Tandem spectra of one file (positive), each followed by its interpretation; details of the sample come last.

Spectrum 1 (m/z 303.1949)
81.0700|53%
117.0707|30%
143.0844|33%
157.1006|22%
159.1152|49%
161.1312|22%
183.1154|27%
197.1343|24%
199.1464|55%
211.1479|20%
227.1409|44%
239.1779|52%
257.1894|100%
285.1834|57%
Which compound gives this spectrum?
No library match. Formula: undetermined. Neutral losses: H2O to 285.1834, CH2O2 to 257.1894, CH2O2 + H2O to 239.1779. By mass alone: 157.1006 C12H13+, 81.0700 C6H9+.

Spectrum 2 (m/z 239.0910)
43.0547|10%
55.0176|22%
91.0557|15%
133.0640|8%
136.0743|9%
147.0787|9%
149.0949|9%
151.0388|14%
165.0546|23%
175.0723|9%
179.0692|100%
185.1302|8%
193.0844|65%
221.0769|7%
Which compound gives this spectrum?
Best ion formula, uncertain: C12H15O5+. The call may need more than this one scan.
Assigned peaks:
m/z 179.0692 C10H11O3+ (loss of C2H4O2)
m/z 165.0546 C9H9O3+ (loss of C3H6O2)
m/z 151.0388 C8H7O3+ (loss of C4H8O2)
m/z 149.0949 C10H13O+ (loss of C2H2O4)
m/z 133.0640 C9H9O+
m/z 55.0176 C3H3O+
m/z 43.0547 C3H7+
Structure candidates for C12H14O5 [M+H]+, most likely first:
3-carboxy-4-methyl-5-propylene-2-furanpropanoic acid, CC=Cc1oc(CCC(=O)O)c(C(=O)O)c1C (21%)
3,4-dimethyl-5-carboxyethyl-2-furanacrylic acid, Cc1c(C=CC(=O)O)oc(CCC(=O)O)c1C (3%)
something else (76%)

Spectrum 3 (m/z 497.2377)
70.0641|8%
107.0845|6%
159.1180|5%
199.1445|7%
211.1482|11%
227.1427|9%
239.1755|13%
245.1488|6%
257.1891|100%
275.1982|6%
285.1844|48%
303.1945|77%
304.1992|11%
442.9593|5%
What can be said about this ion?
C25H37O10+; most likely C25H36O10 as [M+H]+. No structure assigned.
Assigned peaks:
m/z 303.1945 C19H27O3+
m/z 285.1844 C19H25O2+
m/z 257.1891 C18H25O+
m/z 227.1427 C16H19O+
m/z 211.1482 C16H19+
m/z 107.0845 C8H11+

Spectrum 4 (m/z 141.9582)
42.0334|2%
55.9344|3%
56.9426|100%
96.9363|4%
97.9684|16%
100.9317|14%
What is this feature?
Likely inorganic or metal-containing ion.

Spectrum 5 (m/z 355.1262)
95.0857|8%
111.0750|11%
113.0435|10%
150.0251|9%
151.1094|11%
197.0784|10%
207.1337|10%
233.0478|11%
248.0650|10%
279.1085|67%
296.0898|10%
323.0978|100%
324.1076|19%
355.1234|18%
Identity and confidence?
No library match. Formula: undetermined. By mass alone: 95.0857 C7H11+.

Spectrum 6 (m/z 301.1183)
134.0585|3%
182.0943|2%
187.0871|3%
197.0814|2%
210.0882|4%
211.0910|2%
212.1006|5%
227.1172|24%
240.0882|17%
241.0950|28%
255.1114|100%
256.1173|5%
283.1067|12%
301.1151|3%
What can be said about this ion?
C16H17N2O4+; most likely C16H16N2O4 as [M+H]+. No structure assigned.
Assigned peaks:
m/z 301.1151 precursor
m/z 283.1067 C16H15N2O3+ (loss of H2O)
m/z 255.1114 C15H15N2O2+ (loss of CH2O2)
m/z 240.0882 C14H12N2O2+•
m/z 227.1172 C14H15N2O+ (loss of C2H2O3)
Structure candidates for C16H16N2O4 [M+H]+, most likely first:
C=CC1=C(C)C(=CC2=C(C)C(=CCC(=O)O)C(=O)N2)NC1=O (in silico) (5%)
C=CC1=C(C)C(=O)NC1=CC1=C(C)C(=CCC(=O)O)C(=O)N1 (in silico) (5%)
something else (90%)

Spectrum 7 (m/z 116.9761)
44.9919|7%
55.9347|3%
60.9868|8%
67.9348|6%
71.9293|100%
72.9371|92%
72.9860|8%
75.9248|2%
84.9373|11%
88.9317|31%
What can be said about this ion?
Likely inorganic or metal-containing ion.

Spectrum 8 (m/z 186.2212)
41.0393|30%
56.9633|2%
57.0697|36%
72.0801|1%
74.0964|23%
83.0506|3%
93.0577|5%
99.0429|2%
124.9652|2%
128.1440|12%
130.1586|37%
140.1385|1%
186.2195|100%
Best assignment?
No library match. Formula: undetermined. Neutral losses: C4H8 to 130.1586. By mass alone: 130.1586 C8H20N+, 74.0964 C4H12N+, 57.0697 C4H9+.

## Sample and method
Sample origin: Homo sapiens
Acquired on: 6545 Q-TOF LC/MS
Project: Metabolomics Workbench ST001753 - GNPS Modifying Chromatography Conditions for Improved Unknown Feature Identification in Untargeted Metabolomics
Tags: GNPS
